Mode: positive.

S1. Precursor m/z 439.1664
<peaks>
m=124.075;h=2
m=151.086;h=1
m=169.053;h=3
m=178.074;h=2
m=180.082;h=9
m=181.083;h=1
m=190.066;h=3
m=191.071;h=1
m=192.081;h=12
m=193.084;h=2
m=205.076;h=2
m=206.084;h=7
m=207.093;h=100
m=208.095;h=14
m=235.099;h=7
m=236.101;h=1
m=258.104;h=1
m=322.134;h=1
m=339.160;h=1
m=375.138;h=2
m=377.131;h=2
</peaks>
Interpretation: Tentatively CC(O)CCc1nc(Cl)c(CO)n1Cc1ccc(-c2ccccc2-c2nn[nH]n2)cc1 or a related isomer (C22H23ClN6O2, [M+H]+). Estimated probability 0.52. RT = 303 s.
Fragment ions: m/z 180.082 C13H10N+
Structure candidates for C22H23ClN6O2 [M+H]+, most likely first: CC(O)CCc1nc(Cl)c(CO)n1Cc1ccc(-c2ccccc2-c2nn[nH]n2)cc1 24%; CCCC(O)c1nc(Cl)c(CO)n1Cc1ccc(-c2ccccc2-c2nn[nH]n2)cc1 6%; none of these 70%

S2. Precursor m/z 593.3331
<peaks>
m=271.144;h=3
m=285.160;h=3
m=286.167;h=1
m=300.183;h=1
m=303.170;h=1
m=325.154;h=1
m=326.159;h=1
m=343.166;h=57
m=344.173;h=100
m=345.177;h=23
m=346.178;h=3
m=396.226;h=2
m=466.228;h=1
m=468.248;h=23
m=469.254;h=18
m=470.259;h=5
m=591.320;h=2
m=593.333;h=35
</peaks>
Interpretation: Likely formula C33H44N4O6 ([M+H]+, ion C33H45N4O6+). Likely class: Tetrapyrroles and derivatives. Estimated probability 0.73. RT = 321 s.
Structure candidates for C33H44N4O6 [M+H]+, most likely first: CCC1=C(C)C(Cc2[nH]c(C=C3N=C(CC4NC(=O)C(C)C4CC)C(C)=C3CCC(=O)O)c(CCC(=O)O)c2C)NC1=O (in silico) 16%; none of these 84%

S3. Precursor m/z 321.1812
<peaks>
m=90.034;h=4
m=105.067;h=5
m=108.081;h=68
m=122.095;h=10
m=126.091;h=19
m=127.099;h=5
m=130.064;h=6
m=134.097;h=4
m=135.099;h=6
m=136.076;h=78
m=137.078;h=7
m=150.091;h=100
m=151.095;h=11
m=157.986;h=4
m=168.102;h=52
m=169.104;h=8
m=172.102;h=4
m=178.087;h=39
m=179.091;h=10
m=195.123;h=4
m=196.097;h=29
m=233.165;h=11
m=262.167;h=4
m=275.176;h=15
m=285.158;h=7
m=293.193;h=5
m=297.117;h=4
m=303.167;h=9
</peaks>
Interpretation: Likely formula C17H24N2O4 ([M+H]+, ion C17H25N2O4+). Estimated probability 0.88. RT = 306 s.
Fragment ions: m/z 285.158 C17H21N2O2+ (loss of 2 H2O); m/z 275.176 C16H23N2O2+ (loss of CH2O2); m/z 233.165 C14H21N2O+ (loss of C3H4O3); m/z 196.097 C10H14NO3+ (loss of C7H11NO); m/z 178.087 C10H12NO2+ (loss of C7H13NO2); m/z 168.102 C9H14NO2+ (loss of C8H11NO2); m/z 150.091 C9H12NO+ (loss of C8H13NO3); m/z 136.076 C8H10NO+ (loss of C9H15NO3); m/z 134.097 C9H12N+ (loss of C8H13NO4); m/z 130.064 C9H8N+ (loss of C8H17NO4); m/z 126.091 C7H12NO+ (loss of C10H13NO3); m/z 122.095 C8H12N+ (loss of C9H13NO4); m/z 108.081 C7H10N+; m/z 105.067 C3H9N2O2+

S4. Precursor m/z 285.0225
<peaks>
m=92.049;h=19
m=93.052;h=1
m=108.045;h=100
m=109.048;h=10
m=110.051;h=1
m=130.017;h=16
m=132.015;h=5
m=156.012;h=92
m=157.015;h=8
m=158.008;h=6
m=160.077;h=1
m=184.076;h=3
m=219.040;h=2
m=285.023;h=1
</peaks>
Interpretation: Likely Sulfachloropyridazine, Nc1ccc(S(=O)(=O)Nc2ccc(Cl)nn2)cc1 (C10H9ClN4O2S, [M+H]+). Likely class: Benzene and substituted derivatives. Estimated probability 0.80. RT = 215 s.
Fragment ions: m/z 285.023 C10H10ClN4O2S+ (precursor); m/z 156.012 C6H6NO2S+ from *S(=O)(=O)c1ccc(N)cc1; m/z 130.017 C4H5ClN3+ from *Nc1ccc(Cl)nn1; m/z 108.045 C6H6NO+ (loss of C4H4ClN3OS); m/z 92.049 C6H6N+ from *c1ccc(N)cc1
Structure candidates for C10H9ClN4O2S [M+H]+, most likely first: Sulfachloropyridazine, Nc1ccc(S(=O)(=O)Nc2ccc(Cl)nn2)cc1 80%; Sulfaclozine, Nc1ccc(S(=O)(=O)Nc2cncc(Cl)n2)cc1 6%; none of these 14%

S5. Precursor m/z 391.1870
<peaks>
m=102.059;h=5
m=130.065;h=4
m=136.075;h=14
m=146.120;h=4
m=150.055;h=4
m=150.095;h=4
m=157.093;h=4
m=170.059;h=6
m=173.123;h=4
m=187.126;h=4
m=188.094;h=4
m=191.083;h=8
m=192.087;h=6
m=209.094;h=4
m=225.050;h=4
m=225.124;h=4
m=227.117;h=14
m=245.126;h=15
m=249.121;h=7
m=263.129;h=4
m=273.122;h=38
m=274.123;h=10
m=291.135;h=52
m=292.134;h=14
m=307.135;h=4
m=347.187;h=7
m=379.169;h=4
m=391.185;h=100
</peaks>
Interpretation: Tentative formulas, best first: C20H27N2O6+ (score 0.38, explains 93%). RT = 212 s

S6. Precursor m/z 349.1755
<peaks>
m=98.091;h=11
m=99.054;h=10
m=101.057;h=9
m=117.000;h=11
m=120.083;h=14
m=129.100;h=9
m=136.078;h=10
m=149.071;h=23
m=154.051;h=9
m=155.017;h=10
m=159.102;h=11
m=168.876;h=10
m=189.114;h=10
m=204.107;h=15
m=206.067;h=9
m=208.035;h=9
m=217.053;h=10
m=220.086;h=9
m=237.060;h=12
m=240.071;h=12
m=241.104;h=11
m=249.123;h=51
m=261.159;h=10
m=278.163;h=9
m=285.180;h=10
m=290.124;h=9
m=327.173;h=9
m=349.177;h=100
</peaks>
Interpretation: Best ion formula, uncertain: C18H25N2O5+. This ion alone may not settle the call. RT = 210 s

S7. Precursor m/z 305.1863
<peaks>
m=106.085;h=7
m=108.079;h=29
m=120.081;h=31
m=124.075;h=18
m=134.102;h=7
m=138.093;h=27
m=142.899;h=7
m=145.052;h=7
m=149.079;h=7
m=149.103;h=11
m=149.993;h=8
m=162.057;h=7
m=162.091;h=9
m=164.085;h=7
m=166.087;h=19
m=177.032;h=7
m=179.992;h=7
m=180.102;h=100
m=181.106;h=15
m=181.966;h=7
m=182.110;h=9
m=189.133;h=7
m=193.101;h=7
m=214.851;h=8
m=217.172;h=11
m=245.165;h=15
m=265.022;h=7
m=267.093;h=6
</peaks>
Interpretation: Ion formula C17H25N2O3+; adduct and structure open. A better scan would help confirm this. Estimated probability 0.96. RT = 276 s.
Fragment ions: m/z 245.165 C15H21N2O+ (loss of C2H4O2); m/z 217.172 C14H21N2+ (loss of C3H4O3); m/z 193.101 C15H13+ (loss of C2H12N2O3); m/z 180.102 C10H14NO2+ (loss of C7H11NO); m/z 166.087 C9H12NO2+ (loss of C8H13NO); m/z 162.091 C10H12NO+ (loss of C7H13NO2); m/z 138.093 C8H12NO+ (loss of C9H13NO2); m/z 124.075 C7H10NO+ (loss of C10H15NO2); m/z 120.081 C8H10N+ (loss of C9H15NO3); m/z 108.079 C7H10N+ (loss of C10H15NO3); m/z 106.085 C4H12NO2+ (loss of C13H13NO)

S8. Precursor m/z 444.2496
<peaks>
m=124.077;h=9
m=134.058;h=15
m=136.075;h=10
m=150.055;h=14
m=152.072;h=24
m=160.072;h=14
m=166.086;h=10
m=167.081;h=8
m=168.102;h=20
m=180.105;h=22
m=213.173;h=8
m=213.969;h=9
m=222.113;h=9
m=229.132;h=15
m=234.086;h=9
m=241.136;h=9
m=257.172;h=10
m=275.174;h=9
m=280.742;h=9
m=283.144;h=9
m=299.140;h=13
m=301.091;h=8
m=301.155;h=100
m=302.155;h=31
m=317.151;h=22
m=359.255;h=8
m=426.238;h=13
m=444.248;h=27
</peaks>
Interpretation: Tentative formulas, best first: C22H39NO6P+ (score 0.80, explains 92%). If right, neutral C22H38NO6P, [M+H]+. Assuming C22H39NO6P+: fragment formulas: 426.238 C22H37NO5P+, 317.151 C15H26O5P+, 301.155 C15H26O4P+, 299.140 C15H24O4P+, 283.144 C15H24O3P+, 275.174 C14H28O3P+, 222.113 C12H16NO3+, 168.102 C9H14NO2+, 166.086 C9H12NO2+, 152.072 C8H10NO2+, 150.055 C8H8NO2+, 136.075 C8H10NO+, 134.058 C8H8NO+, 124.077 C7H10NO+. Losses from the precursor: H2O to 426.238. RT = 278 s

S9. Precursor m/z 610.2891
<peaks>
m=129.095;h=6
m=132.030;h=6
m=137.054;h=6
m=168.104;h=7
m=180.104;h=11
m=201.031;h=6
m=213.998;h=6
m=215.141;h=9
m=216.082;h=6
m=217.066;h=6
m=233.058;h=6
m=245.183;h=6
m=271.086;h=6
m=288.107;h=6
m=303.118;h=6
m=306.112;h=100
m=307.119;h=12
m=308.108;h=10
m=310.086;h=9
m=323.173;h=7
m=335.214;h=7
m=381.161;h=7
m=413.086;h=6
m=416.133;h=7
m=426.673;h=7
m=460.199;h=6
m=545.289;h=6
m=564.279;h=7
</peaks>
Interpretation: Best ion formula, uncertain: C36H40N3O6+. Estimated probability 0.54. RT = 275 s.
Fragment ions: m/z 460.199 C30H26N3O2+ (loss of C6H14O4); m/z 381.161 C25H21N2O2+; m/z 310.086 C21H12NO2+; m/z 308.108 C22H14NO+; m/z 306.112 C19H16NO3+; m/z 303.118 C24H15+; m/z 271.086 C18H11N2O+; m/z 217.066 C16H9O+; m/z 216.082 C16H10N+; m/z 180.104 C10H14NO2+; m/z 168.104 C9H14NO2+; m/z 137.054 C3H9N2O4+; m/z 132.030 C4H6NO4+

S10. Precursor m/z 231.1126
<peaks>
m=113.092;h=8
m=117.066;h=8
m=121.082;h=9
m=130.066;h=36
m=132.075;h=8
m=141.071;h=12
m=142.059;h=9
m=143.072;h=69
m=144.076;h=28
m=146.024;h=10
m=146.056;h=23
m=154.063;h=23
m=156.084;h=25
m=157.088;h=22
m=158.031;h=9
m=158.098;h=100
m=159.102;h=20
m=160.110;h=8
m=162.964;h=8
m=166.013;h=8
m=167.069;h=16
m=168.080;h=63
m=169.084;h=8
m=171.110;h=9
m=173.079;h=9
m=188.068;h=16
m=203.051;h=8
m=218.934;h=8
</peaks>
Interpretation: [M+H]+ of C13H14N2O2; best candidate, uncertain: Tetrahydroharman-3-carboxylic acid, CC1NC(C(=O)O)Cc2c1[nH]c1ccccc21. Likely class: Harmala alkaloids. Estimated probability 0.69. RT = 170 s.
Fragment ions: m/z 188.068 C11H10NO2+ (loss of C2H5N); m/z 168.080 C12H10N+ (loss of CH5NO2); m/z 158.098 C11H12N+ (loss of C2H3NO2); m/z 141.071 C11H9+ (loss of C2H6N2O2); m/z 130.066 C9H8N+ (loss of C4H7NO2); m/z 117.066 C4H9N2O2+ (loss of C9H6)
Structure candidates for C13H14N2O2 [M+H]+, most likely first: Tetrahydroharman-3-carboxylic acid, CC1NC(C(=O)O)Cc2c1[nH]c1ccccc21 69%; CC1c2c([nH]c3ccccc23)CNC1C(=O)O 4%; none of these 27%

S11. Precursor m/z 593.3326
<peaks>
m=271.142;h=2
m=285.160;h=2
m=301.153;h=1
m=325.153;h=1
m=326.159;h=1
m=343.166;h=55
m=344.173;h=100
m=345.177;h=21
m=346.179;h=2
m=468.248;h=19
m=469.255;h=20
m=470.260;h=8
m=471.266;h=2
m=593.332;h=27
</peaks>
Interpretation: Likely formula C33H44N4O6 ([M+H]+, ion C33H45N4O6+). Likely class: Tetrapyrroles and derivatives. Estimated probability 0.73. RT = 323 s.
Fragment ions: m/z 593.332 C33H45N4O6+ (precursor); m/z 469.255 C28H37O6+ (loss of C5H8N4)
Structure candidates for C33H44N4O6 [M+H]+, most likely first: CCC1=C(C)C(Cc2[nH]c(C=C3N=C(CC4NC(=O)C(C)C4CC)C(C)=C3CCC(=O)O)c(CCC(=O)O)c2C)NC1=O (in silico) 16%; none of these 84%

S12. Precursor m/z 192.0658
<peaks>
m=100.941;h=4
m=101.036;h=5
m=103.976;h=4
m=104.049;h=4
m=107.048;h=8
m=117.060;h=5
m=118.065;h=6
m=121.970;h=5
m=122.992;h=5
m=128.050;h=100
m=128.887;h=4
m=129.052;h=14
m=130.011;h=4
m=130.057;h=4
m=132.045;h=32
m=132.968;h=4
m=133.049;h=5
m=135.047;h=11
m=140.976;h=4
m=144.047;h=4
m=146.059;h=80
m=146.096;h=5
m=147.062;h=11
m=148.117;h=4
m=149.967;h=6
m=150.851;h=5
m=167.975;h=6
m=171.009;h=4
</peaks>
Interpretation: Likely formula C10H9NO3 ([M+H]+, ion C10H10NO3+). A better scan would help confirm this. Estimated probability 0.84. RT = 186 s.
Fragment ions: m/z 146.059 C9H8NO+ (loss of CH2O2); m/z 132.045 C8H6NO+ (loss of C2H4O2); m/z 128.050 C9H6N+ (loss of CH2O2 + H2O); m/z 118.065 C8H8N+ (loss of C2H2O3); m/z 107.048 C7H7O+ (loss of C3H3NO2); m/z 104.049 C7H6N+ (loss of C3H4O3)
Structure candidates for C10H9NO3 [M+H]+, most likely first: (2-oxo-2,3-dihydro-1H-indol-3-yl)acetic acid, O=C(O)CC1C(O)=Nc2ccccc21 12%; 2-oxo-1,2,3,4-tetrahydroquinoline-4-carboxylic acid, O=C(O)C1CC(O)=Nc2ccccc21 3%; none of these 85%

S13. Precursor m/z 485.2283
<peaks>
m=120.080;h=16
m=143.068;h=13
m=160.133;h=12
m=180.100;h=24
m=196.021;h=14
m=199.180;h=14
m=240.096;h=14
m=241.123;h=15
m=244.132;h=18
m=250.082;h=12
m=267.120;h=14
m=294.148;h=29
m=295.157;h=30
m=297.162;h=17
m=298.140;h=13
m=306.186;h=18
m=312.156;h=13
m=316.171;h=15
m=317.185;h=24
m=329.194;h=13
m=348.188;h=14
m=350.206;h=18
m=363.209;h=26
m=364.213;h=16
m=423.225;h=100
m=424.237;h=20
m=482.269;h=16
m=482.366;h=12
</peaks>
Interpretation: Tentative formulas, best first: C26H33N2O7+ (score 0.08, explains 92%). RT = 217 s

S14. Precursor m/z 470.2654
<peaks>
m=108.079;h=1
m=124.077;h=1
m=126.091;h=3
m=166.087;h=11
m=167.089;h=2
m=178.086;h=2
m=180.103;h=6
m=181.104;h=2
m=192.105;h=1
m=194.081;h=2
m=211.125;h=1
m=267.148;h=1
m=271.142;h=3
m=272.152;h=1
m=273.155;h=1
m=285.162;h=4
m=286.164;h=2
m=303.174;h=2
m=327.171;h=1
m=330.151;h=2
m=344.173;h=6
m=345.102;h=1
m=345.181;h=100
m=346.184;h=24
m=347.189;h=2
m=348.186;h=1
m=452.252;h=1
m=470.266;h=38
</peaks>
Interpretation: Tentative formulas, best first: C26H36N3O5+ (score 0.29, explains 94%); C23H40N3O5S+ (score 0.10, explains 100%). RT = 307 s

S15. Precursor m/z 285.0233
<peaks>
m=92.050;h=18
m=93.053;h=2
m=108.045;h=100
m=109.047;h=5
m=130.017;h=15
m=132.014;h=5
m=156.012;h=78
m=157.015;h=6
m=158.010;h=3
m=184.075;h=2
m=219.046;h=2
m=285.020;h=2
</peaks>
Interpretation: Likely Sulfachloropyridazine, Nc1ccc(S(=O)(=O)Nc2ccc(Cl)nn2)cc1 (C10H9ClN4O2S, [M+H]+). Likely class: Benzene and substituted derivatives. Estimated probability 0.84. RT = 223 s.
Fragment ions: m/z 285.020 C10H10ClN4O2S+ (precursor); m/z 156.012 C6H6NO2S+ from *S(=O)(=O)c1ccc(N)cc1; m/z 130.017 C4H5ClN3+ from *Nc1ccc(Cl)nn1; m/z 108.045 C6H6NO+ (loss of C4H4ClN3OS); m/z 92.050 C6H6N+ from *c1ccc(N)cc1
Structure candidates for C10H9ClN4O2S [M+H]+, most likely first: Sulfachloropyridazine, Nc1ccc(S(=O)(=O)Nc2ccc(Cl)nn2)cc1 84%; Sulfaclozine, Nc1ccc(S(=O)(=O)Nc2cncc(Cl)n2)cc1 6%; none of these 10%

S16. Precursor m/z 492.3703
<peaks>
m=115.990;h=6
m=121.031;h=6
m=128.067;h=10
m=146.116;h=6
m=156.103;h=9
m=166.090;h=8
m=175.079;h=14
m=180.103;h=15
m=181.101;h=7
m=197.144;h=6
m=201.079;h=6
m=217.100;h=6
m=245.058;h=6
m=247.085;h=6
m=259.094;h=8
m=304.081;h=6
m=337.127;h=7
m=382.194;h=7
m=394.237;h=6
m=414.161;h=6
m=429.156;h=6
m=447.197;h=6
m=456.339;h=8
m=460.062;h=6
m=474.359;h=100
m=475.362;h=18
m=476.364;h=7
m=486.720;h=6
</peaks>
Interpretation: Likely formula C29H49NO5 ([M+H]+, ion C29H50NO5+). Likely class: Steroids and steroid derivatives. A better scan would help confirm this. Estimated probability 0.84. RT = 311 s.
Fragment ions: m/z 474.359 C29H48NO4+ (loss of H2O); m/z 259.094 C15H15O4+; m/z 217.100 C17H13+; m/z 181.101 C14H13+; m/z 180.103 C10H14NO2+; m/z 156.103 C8H14NO2+

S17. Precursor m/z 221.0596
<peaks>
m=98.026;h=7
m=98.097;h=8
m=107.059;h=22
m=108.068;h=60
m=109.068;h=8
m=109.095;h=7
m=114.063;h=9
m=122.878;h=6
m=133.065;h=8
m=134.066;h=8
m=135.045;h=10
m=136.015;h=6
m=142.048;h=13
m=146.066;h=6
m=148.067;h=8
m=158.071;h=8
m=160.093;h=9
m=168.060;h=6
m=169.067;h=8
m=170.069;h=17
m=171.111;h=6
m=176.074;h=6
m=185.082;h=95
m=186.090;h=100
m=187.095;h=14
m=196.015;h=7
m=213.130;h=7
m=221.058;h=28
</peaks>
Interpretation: Likely formula C10H9ClN4 ([M+H]+, ion C10H10ClN4+). A better scan would help confirm this. Estimated probability 0.90. RT = 33 s.
Fragment ions: m/z 221.058 C10H10ClN4+ (precursor); m/z 185.082 C10H9N4+ (loss of HCl); m/z 158.071 C9H8N3+ (loss of CH2ClN); m/z 107.059 C6H7N2+ (loss of C4H3ClN2)
Structure candidates for C10H9ClN4 [M+H]+, most likely first: 4-N-(6-chloropyridazin-3-yl)benzene-1,4-diamine, Nc1ccc(Nc2ccc(Cl)nn2)cc1 26%; 4-N-(5-chloropyrimidin-2-yl)benzene-1,4-diamine, Nc1ccc(Nc2ncc(Cl)cn2)cc1 4%; Nc1ccc(Nc2nccc(Cl)n2)cc1 (in silico) 3%; none of these 67%

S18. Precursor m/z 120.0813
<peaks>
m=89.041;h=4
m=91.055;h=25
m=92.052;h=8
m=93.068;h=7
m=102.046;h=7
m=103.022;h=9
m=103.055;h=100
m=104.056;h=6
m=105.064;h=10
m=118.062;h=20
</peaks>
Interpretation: Ion formula C8H10N+; adduct and structure open. A better scan would help confirm this. Estimated probability 0.98. RT = 32 s.
Fragment ions: m/z 103.055 C8H7+ (loss of NH3); m/z 91.055 C7H7+ (loss of CH3N)

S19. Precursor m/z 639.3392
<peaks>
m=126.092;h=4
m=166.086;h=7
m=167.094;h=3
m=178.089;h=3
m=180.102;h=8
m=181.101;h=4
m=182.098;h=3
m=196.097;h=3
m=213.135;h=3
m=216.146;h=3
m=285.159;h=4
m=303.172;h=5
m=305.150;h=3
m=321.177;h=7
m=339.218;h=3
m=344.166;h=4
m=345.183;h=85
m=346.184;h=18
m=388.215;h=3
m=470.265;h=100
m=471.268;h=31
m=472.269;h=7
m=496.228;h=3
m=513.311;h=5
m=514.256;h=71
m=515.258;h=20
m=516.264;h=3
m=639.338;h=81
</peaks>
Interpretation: Best ion formula, uncertain: C34H47N4O8+. Estimated probability 0.66. RT = 305 s.
Fragment ions: m/z 639.338 C34H47N4O8+ (precursor); m/z 344.166 C23H22NO2+; m/z 321.177 C12H25N4O6+; m/z 285.159 C17H21N2O2+; m/z 180.102 C10H14NO2+; m/z 166.086 C9H12NO2+; m/z 126.092 C7H12NO+

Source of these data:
Organism: Homo sapiens
MS platform: maXis
Study design: MS/MS data were collected from human stool samples in a time course study.
Method: maXis instrument, MS/MS
Material: stool
Study: Human Stool Study from Human Stool
